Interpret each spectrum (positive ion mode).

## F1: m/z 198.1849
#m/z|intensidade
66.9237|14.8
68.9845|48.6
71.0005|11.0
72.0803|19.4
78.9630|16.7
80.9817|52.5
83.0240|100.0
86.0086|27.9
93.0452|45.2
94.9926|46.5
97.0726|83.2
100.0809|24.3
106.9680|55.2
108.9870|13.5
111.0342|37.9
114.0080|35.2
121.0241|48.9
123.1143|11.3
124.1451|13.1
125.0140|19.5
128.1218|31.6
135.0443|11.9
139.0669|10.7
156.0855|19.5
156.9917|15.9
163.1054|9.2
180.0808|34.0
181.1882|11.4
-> Tentative composition C12H24NO+. Some main peaks are unassigned, so the spectrum may be mixed. Elutes at 79.2 min. CE 35.

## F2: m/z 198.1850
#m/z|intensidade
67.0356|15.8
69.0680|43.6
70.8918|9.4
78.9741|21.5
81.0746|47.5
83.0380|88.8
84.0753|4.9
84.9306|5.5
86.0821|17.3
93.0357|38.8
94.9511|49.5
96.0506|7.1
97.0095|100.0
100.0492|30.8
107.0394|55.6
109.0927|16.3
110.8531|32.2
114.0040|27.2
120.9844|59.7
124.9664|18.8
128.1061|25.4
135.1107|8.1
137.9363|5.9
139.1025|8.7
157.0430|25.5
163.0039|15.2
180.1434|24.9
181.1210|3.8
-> Tentative composition C12H24NO+. Some main peaks are unassigned, so the spectrum may be mixed. Elutes at 79.6 min. CE 35.

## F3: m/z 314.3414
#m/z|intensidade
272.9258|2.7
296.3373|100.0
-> Tentative composition C20H44NO+. Some main peaks are unassigned, so the spectrum may be mixed. Elutes at 79.9 min. CE 35.

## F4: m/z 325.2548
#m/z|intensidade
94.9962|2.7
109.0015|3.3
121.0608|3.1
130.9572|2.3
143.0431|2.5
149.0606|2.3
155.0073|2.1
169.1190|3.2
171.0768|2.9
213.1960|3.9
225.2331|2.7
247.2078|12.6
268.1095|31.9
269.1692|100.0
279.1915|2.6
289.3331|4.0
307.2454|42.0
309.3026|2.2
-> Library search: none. No confident formula. Losses from the precursor: H2O to 307.2454. The spectrum may be mixed. Elutes at 79.6 min. CE 35.

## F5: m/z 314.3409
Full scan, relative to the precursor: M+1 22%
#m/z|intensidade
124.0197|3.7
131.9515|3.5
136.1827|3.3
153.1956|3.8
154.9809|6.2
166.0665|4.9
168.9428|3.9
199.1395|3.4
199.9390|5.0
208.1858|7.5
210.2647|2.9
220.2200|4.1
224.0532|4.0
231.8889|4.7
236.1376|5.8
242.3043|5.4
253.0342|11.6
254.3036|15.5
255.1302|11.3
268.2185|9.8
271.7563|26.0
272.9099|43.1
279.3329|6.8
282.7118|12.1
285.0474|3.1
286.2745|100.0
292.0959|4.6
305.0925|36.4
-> Tentative composition C20H44NO+. This scan alone may not settle the call. Some main peaks are unassigned, so the spectrum may be mixed. Elutes at 79.9 min. CE 35.

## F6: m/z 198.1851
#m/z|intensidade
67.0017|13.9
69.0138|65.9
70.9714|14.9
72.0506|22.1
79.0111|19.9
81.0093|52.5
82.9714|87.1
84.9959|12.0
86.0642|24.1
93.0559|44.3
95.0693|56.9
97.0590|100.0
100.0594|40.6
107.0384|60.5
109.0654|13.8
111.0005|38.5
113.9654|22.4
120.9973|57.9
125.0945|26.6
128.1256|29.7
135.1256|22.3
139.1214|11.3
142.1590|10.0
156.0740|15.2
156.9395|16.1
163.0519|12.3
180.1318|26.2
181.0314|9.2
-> Tentative composition C12H24NO+. Some main peaks are unassigned, so the spectrum may be mixed. Elutes at 80.9 min. CE 35.

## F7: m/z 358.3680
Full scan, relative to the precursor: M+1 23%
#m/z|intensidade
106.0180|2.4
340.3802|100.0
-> Tentative composition C22H48NO2+. Some main peaks are unassigned, so the spectrum may be mixed. Elutes at 79.5 min. CE 35.

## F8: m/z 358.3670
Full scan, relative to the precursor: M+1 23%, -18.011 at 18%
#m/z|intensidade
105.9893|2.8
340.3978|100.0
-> Tentative composition C22H48NO2+. Some main peaks are unassigned, so the spectrum may be mixed. Elutes at 80.0 min. CE 35.

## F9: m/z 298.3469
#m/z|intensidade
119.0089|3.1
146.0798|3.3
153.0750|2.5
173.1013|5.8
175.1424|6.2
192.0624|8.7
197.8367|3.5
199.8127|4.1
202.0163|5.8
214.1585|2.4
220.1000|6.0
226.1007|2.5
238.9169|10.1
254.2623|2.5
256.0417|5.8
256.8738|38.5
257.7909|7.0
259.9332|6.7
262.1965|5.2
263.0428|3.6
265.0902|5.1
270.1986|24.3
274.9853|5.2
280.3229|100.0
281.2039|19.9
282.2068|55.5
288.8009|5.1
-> Tentative composition C20H44N+. Some main peaks are unassigned, so the spectrum may be mixed. Elutes at 79.7 min. CE 35.

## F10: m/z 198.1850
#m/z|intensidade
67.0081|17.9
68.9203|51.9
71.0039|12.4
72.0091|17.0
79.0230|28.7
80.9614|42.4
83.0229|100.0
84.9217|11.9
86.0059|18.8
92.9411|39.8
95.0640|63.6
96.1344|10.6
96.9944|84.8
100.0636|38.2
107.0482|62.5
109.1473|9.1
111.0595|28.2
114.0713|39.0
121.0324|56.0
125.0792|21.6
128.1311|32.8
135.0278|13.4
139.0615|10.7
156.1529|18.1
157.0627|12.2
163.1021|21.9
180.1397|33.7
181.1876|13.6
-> Tentative composition C12H24NO+. Some main peaks are unassigned, so the spectrum may be mixed. Elutes at 81.0 min. CE 35.

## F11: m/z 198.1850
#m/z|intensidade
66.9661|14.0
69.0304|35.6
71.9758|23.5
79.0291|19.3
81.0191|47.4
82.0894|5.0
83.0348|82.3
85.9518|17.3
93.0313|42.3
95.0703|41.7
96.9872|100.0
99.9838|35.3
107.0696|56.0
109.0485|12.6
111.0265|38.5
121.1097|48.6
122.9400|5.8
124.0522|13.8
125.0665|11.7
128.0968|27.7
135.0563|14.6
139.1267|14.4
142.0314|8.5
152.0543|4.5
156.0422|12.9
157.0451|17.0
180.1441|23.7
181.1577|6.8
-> Tentative composition C12H24NO+. Some main peaks are unassigned, so the spectrum may be mixed. The spectrum may be mixed. Elutes at 79.2 min. CE 35.

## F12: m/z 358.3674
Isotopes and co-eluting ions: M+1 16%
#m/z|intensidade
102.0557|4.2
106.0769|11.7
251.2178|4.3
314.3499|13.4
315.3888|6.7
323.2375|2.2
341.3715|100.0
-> Tentative composition C22H48NO2+. Some main peaks are unassigned, so the spectrum may be mixed. Elutes at 79.7 min. CE 35.

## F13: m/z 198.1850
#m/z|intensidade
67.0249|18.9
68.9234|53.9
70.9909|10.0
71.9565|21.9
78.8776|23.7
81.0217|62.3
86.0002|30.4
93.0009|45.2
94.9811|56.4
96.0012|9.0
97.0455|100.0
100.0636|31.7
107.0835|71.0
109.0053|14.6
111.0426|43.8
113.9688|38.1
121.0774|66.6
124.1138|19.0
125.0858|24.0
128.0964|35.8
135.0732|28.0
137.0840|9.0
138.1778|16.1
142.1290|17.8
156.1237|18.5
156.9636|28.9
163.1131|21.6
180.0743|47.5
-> Tentative composition C12H24NO+. Some main peaks are unassigned, so the spectrum may be mixed. Elutes at 81.4 min. CE 35.

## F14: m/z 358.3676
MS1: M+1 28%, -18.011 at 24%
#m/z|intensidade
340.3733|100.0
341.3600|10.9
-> Tentative composition C22H48NO2+. This scan alone may not settle the call. Some main peaks are unassigned, so the spectrum may be mixed. Elutes at 79.6 min. CE 35.

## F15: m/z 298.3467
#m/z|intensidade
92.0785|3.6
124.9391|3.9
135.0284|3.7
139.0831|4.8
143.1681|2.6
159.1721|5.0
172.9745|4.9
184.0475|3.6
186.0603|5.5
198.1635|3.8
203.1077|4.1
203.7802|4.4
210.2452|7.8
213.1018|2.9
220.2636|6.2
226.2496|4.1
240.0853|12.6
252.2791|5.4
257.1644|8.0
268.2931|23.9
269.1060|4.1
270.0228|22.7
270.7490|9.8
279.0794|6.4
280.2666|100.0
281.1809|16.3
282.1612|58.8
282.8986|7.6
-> Tentative composition C20H44N+. Some main peaks are unassigned, so the spectrum may be mixed. Elutes at 79.7 min. CE 35.

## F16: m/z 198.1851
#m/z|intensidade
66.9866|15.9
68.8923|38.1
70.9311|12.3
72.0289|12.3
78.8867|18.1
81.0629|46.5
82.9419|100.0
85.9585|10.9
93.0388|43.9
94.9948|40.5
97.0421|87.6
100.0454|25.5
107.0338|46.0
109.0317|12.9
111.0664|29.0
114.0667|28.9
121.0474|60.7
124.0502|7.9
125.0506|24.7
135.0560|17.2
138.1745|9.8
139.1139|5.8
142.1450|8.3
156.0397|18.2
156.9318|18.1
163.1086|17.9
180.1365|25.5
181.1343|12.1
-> Tentative composition C12H24NO+. Some main peaks are unassigned, so the spectrum may be mixed. Elutes at 81.4 min. CE 35.

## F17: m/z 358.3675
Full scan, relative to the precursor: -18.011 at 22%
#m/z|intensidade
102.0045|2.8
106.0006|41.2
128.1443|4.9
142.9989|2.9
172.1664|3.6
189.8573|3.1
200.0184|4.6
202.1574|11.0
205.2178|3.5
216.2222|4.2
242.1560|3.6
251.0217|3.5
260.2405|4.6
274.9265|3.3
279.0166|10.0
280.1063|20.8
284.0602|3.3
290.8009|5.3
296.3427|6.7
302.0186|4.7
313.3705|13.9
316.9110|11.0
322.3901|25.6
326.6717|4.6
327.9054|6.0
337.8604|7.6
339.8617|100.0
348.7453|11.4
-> Tentative composition C22H48NO2+. Some main peaks are unassigned, so the spectrum may be mixed. Elutes at 79.6 min. CE 35.

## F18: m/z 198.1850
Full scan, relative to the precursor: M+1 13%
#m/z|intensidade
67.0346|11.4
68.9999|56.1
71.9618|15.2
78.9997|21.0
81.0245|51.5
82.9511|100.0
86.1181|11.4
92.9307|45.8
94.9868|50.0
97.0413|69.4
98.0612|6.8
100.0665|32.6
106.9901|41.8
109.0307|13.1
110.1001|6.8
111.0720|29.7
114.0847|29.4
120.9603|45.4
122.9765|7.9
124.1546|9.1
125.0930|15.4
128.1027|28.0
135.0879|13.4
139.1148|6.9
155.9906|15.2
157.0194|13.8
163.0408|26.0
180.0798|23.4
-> Tentative composition C12H24NO+. Some main peaks are unassigned, so the spectrum may be mixed. Elutes at 80.5 min. CE 35.

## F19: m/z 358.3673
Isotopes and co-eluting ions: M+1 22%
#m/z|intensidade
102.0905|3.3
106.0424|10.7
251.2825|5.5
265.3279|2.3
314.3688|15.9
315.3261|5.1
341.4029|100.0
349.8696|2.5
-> Tentative composition C22H48NO2+. This scan alone may not settle the call. Some main peaks are unassigned, so the spectrum may be mixed. Elutes at 79.7 min. CE 35.

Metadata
Instrument: LTQ-FT (Thermo Fisher Scientific)
Run details: blank injection
Study: LC-MS analysis of parsley
Accession: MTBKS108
